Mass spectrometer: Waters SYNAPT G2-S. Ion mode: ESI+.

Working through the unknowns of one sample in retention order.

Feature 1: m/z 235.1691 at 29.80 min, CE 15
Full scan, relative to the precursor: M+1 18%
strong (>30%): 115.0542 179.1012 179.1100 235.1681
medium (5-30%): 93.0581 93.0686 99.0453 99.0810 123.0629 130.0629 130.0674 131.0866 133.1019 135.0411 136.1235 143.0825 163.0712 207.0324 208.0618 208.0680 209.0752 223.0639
Ion formula C15H23O2+; adduct and structure open. This scan alone may not settle the call. Some main peaks are unassigned, so the spectrum may be mixed.

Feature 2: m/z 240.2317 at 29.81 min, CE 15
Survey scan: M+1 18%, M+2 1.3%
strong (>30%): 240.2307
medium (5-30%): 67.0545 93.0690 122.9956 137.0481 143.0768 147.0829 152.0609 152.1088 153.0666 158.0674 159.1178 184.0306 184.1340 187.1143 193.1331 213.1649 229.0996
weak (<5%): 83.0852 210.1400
Ion formula C15H30NO+; adduct and structure open. Possibly formed in the source.

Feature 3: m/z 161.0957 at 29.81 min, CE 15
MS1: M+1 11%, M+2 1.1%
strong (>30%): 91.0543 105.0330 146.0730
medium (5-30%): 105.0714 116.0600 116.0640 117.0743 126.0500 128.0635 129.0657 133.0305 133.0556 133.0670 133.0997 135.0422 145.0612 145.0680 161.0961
Ion formula probably C11H13O+.
Chance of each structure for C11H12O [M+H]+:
  1,3-diethenyl-2-methoxybenzene, C=Cc1cccc(C=C)c1OC (17%)
  2,4-dimethyl-1H-inden-5-ol, CC1=Cc2c(ccc(O)c2C)C1 (6%)
  2,6-dimethyl-2H-chromene, Cc1ccc2c(c1)C=CC(C)O2 (4%)
  not listed (73%)
Peak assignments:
  m/z 91.0543 C7H7+
  m/z 105.0330 C7H5O+
  m/z 133.0997 C10H13+
  m/z 161.0961 C11H13O+ precursor

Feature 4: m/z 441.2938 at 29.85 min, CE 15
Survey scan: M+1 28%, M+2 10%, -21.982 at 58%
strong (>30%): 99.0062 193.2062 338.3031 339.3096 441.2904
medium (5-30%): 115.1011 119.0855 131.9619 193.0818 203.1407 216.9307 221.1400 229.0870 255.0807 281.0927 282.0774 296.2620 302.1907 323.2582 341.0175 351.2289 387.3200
Low-mass fragments fit 119.0855 C9H11+. No formula scored well. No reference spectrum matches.

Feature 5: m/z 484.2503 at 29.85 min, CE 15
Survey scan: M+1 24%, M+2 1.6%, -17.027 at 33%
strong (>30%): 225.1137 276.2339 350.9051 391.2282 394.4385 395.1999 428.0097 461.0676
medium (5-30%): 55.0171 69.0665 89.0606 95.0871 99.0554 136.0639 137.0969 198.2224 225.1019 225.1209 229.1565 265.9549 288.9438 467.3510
Low-mass fragments fit 99.0554 C4H7N2O+, 89.0606 C4H9O2+, 55.0171 C3H3O+. No formula scored well. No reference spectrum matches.

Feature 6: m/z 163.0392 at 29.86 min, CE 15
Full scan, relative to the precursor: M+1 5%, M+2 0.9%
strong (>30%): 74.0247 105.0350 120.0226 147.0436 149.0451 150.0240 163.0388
Ion formula probably C9H7O3+. This scan alone may not settle the call.

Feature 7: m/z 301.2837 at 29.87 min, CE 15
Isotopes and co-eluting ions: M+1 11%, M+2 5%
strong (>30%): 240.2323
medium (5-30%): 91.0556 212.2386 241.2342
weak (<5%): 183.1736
Likely lauramidopropyl dimethylamine oxide, CCCCCCCCCCCC(=O)NCCC[N+](C)(C)[O-] or a close isomer (C17H36N2O2, [M+H]+).
Chance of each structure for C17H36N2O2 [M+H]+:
  lauramidopropyl dimethylamine oxide, CCCCCCCCCCCC(=O)NCCC[N+](C)(C)[O-] (73%)
  not listed (27%)
Peak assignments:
  m/z 91.0556 C7H7+
  m/z 212.2386 C14H30N+
  m/z 240.2323 C15H30NO+

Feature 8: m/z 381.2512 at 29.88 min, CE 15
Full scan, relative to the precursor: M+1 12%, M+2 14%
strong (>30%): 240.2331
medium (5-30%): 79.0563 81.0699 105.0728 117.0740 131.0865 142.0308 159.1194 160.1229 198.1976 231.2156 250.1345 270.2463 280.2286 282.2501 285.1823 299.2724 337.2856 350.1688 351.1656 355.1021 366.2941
Likely Lauramidopropyl betaine, CCCCCCCCCCCC(=O)NCCC[N+](C)(C)CC(=O)[O-] or a close isomer (C19H38N2O3, [M+K]+). Class: Carboxylic acids and derivatives. Another ion of the same compound would help confirm this.
Peak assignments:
  m/z 81.0699 C6H9+
  m/z 131.0865 C10H11+
  m/z 240.2331 C15H30NO+
  m/z 280.2286 C17H30NO2+
  m/z 285.1823 C14H30KO3+

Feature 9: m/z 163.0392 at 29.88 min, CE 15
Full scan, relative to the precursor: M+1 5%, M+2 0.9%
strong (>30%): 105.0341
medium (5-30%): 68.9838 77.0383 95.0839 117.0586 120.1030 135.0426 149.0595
Ion formula probably C9H7O3+.
Peak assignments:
  m/z 77.0383 C6H5+
  m/z 105.0341 C7H5O+
  m/z 135.0426 C8H7O2+

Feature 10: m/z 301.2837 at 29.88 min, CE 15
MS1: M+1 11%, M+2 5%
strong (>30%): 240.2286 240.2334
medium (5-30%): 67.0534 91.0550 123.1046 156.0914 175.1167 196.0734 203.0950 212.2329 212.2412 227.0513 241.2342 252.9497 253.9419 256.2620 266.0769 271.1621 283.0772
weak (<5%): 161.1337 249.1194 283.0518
Ion formula probably C17H37N2O2+.
Chance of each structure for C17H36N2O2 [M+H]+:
  lauramidopropyl dimethylamine oxide, CCCCCCCCCCCC(=O)NCCC[N+](C)(C)[O-] (38%)
  not listed (62%)
Peak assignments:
  m/z 67.0534 C5H7+
  m/z 91.0550 C7H7+
  m/z 240.2286 C15H30NO+
  m/z 240.2334 C15H30NO+
  m/z 256.2620 C16H34NO+

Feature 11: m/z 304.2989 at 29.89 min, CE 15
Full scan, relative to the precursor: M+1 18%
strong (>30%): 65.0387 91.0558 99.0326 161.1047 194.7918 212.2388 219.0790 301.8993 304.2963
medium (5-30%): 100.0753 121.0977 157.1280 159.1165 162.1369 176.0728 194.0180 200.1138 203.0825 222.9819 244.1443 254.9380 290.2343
Ion formula probably C21H38N+. This scan alone may not settle the call. Some main peaks are unassigned, so the spectrum may be mixed.

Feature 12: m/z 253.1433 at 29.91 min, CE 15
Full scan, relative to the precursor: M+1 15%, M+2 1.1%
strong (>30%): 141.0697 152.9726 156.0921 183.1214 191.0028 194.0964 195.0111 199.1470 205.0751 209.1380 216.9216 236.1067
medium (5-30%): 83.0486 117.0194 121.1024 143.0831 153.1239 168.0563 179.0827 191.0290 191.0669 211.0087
Precursor loses C5H8O4 to 121.1024. Low-mass fragments fit 121.1024 C9H13+. No formula scored well. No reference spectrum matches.

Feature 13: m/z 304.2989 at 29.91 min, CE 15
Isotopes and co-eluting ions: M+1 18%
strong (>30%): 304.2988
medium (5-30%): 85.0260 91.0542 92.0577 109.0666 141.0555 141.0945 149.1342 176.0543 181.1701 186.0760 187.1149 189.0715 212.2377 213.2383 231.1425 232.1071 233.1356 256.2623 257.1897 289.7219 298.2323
[M]+ of C21H38N; a weak lead is Benzododecinium, CCCCCCCCCCCC[N+](C)(C)Cc1ccccc1 or something close to it.

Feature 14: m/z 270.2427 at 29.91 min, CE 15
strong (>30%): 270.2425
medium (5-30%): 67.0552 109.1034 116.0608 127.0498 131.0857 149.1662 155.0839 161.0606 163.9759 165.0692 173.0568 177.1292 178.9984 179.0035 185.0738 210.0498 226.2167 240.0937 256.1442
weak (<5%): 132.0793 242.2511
Ion formula probably C16H32NO2+.

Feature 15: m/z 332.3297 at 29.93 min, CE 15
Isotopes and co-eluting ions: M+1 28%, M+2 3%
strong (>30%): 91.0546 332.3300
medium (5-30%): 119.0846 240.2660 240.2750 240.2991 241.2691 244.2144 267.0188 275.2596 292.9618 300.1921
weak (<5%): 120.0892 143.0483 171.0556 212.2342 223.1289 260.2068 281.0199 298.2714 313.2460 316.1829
[M]+ of C23H42N; a weak lead is Benzyl-dimethyl-tetradecylammonium, CCCCCCCCCCCCCC[N+](C)(C)Cc1ccccc1 or something close to it. Class: Benzene and substituted derivatives. This scan alone may not settle the call.
Chance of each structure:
  Benzyl-dimethyl-tetradecylammonium, CCCCCCCCCCCCCC[N+](C)(C)Cc1ccccc1 as [M]+ (52%)
  Piptamine(antibiotic), CCCCCCCCCCCCCCCN(C)Cc1ccccc1 as [M+H]+ (8%)
  N-benzylhexadecan-1-amine, CCCCCCCCCCCCCCCCNCc1ccccc1 as [M+H]+ (7%)
  not listed (33%)
Peak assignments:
  m/z 91.0546 C7H7+
  m/z 119.0846 C9H11+
  m/z 212.2342 C14H30N+
  m/z 240.2660 C16H34N+
  m/z 332.3300 C23H42N+ precursor

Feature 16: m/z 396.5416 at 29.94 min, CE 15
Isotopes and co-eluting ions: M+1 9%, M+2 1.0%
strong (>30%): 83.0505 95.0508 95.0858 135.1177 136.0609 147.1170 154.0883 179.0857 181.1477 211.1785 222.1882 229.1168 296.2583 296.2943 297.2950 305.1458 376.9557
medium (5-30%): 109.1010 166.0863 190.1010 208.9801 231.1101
Low-mass fragments fit 135.1177 C10H15+, 95.0858 C7H11+, 83.0505 C5H7O+. No formula scored well. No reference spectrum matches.

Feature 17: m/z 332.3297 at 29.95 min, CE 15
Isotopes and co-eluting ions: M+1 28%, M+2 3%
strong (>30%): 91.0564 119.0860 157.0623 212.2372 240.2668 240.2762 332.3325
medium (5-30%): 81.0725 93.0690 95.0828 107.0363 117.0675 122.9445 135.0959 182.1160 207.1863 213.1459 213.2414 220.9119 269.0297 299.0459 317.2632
[M]+ of C23H42N; a weak lead is Benzyl-dimethyl-tetradecylammonium, CCCCCCCCCCCCCC[N+](C)(C)Cc1ccccc1 or something close to it.

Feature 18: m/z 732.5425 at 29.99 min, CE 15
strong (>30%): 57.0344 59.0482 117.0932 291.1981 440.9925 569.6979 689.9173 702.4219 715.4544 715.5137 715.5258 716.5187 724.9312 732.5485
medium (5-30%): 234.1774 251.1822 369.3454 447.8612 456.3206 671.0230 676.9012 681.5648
Precursor loses NH3 to 715.5137. Low-mass fragments fit 59.0482 C3H7O+, 57.0344 C3H5O+. No formula scored well. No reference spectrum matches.

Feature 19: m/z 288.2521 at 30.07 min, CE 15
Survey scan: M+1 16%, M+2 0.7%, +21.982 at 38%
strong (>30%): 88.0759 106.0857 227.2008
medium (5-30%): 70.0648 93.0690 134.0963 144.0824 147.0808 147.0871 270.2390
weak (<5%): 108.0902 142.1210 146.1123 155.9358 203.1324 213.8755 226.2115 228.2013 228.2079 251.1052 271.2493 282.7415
Likely Lauryl diethanolamide, CCCCCCCCCCCC(=O)N(CCO)CCO or a close isomer (C16H33NO3, [M+H]+). Class: Fatty Acyls.
Chance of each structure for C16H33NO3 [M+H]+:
  Lauryl diethanolamide, CCCCCCCCCCCC(=O)N(CCO)CCO (84%)
  not listed (16%)
Peak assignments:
  m/z 70.0648 C4H8N+
  m/z 88.0759 C4H10NO+
  m/z 93.0690 C7H9+
  m/z 106.0857 C4H12NO2+
  m/z 134.0963 C9H12N+
  m/z 142.1210 C8H16NO+
  m/z 227.2008 C14H27O2+
  m/z 270.2390 C16H32NO2+

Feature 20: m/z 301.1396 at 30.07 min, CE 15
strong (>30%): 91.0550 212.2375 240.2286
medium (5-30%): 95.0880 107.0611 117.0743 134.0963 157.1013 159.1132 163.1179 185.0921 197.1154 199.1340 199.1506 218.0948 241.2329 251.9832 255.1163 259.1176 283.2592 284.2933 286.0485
No formula scored well. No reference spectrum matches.

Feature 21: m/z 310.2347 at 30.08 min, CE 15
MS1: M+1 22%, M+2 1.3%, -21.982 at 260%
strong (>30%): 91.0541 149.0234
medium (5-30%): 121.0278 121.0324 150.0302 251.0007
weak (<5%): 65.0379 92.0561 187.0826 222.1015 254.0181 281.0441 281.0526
Ion formula C16H33NNaO3+; adduct and structure open. Another ion of the same compound would help confirm this.

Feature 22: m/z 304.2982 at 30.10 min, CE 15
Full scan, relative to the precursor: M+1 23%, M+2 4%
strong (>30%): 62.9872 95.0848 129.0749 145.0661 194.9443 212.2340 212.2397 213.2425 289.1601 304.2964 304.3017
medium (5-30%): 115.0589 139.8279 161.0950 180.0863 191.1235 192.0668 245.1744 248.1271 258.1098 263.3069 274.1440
Ion formula probably C21H38N+. This scan alone may not settle the call.
